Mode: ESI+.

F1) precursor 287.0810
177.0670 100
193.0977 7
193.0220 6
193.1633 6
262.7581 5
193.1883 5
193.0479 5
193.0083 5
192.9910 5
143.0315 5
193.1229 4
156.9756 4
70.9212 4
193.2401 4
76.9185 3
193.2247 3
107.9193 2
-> Best ion formula, uncertain: C9H21O6P2+. This scan alone may not settle the call. RT = 8.3 min.
Chance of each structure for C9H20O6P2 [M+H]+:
  CCC1(COP(C)(=O)OC)COP(C)(=O)OC1 0.24
  something else 0.76
Peak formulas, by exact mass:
  193.0977 C8H18O3P+ (loss of CH3O3P)
  177.0670 C7H14O3P+

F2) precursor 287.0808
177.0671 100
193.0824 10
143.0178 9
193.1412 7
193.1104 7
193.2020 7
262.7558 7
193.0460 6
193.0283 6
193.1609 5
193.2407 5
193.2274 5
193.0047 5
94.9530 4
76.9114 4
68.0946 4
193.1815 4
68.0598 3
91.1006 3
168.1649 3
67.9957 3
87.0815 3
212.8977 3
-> Best ion formula, uncertain: C9H21O6P2+. This scan alone may not settle the call. RT = 9.1 min.
Chance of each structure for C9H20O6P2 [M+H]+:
  CCC1(COP(C)(=O)OC)COP(C)(=O)OC1 0.25
  something else 0.75
Peak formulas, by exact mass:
  177.0671 C7H14O3P+

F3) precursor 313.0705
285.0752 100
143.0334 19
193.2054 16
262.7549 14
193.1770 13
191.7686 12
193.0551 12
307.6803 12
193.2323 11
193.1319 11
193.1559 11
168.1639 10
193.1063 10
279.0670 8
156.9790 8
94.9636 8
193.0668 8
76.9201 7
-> Likely formula C17H12O6 ([M+H]+, ion C17H13O6+). Some main peaks are unassigned, so the spectrum may be mixed. RT = 9.5 min

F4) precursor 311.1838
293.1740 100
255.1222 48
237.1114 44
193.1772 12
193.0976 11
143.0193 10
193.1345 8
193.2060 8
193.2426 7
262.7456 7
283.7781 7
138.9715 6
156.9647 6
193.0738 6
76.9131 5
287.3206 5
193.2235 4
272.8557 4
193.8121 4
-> Likely formula C17H26O5 ([M+H]+, ion C17H27O5+). This scan alone may not settle the call. RT = 9.6 min.
Peak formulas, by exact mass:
  293.1740 C17H25O4+ (loss of H2O)
  255.1222 C13H19O5+ (loss of C4H8)
  237.1114 C13H17O4+ (loss of C4H10O)

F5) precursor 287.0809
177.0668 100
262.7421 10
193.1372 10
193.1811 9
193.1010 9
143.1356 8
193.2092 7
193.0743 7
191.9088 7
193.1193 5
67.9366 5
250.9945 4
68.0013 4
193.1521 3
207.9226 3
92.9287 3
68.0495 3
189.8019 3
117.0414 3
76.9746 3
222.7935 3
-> Best ion formula, uncertain: C9H21O6P2+. This scan alone may not settle the call. RT = 9.9 min.
Chance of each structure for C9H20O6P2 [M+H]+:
  CCC1(COP(C)(=O)OC)COP(C)(=O)OC1 0.29
  something else 0.71
Peak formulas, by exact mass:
  177.0668 C7H14O3P+

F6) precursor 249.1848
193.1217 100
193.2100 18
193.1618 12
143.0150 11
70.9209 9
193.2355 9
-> Likely formula C16H24O2 ([M+H]+, ion C16H25O2+). RT = 10.6 min.
Chance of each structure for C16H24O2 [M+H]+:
  3',5'-Bis(tert-butyl)-4'-hydroxyacetophenone, CC(=O)c1cc(C(C)(C)C)c(O)c(C(C)(C)C)c1 0.12
  something else 0.88
Peak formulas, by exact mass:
  193.1217 C12H17O2+ (loss of C4H8)

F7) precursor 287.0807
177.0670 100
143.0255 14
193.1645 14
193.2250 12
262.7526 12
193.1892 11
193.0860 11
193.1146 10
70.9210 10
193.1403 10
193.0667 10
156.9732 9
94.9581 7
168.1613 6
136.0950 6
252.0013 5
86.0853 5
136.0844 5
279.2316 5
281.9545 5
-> Best ion formula, uncertain: C9H21O6P2+. RT = 10.7 min.
Chance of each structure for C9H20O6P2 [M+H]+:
  CCC1(COP(C)(=O)OC)COP(C)(=O)OC1 0.44
  something else 0.56
Peak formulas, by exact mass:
  177.0670 C7H14O3P+

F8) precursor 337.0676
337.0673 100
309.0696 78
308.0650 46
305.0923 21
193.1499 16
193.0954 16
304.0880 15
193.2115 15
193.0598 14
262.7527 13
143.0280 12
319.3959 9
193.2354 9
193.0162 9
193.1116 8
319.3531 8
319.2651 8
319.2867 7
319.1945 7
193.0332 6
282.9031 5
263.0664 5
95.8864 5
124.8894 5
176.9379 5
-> Best ion formula, uncertain: C23H13OS+. This scan alone may not settle the call. RT = 10.8 min

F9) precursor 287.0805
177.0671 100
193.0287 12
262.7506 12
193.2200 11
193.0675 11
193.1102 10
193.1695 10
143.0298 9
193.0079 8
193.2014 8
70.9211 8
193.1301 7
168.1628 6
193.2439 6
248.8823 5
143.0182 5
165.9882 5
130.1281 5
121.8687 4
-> Likely formula C9H20O6P2 ([M+H]+, ion C9H21O6P2+). RT = 11.5 min.
Chance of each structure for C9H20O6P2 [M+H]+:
  CCC1(COP(C)(=O)OC)COP(C)(=O)OC1 0.44
  something else 0.56
Peak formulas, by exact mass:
  177.0671 C7H14O3P+

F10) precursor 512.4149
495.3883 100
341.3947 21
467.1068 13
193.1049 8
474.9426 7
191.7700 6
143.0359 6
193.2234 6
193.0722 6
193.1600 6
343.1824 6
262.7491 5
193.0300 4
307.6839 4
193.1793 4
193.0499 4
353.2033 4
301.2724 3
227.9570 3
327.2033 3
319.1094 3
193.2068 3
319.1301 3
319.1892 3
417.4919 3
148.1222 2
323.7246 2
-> Losses from the precursor: NH3 to 495.3883. No formula scored well. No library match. RT = 11.8 min

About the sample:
Mass spectrometer: LTQ Orbitrap
Study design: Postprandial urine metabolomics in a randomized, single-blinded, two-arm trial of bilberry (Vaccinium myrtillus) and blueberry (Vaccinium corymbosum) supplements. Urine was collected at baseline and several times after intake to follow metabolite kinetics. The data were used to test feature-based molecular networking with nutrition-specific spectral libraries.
Method: positive ionization, DDA, LTQ Orbitrap
Run type: blank
Title: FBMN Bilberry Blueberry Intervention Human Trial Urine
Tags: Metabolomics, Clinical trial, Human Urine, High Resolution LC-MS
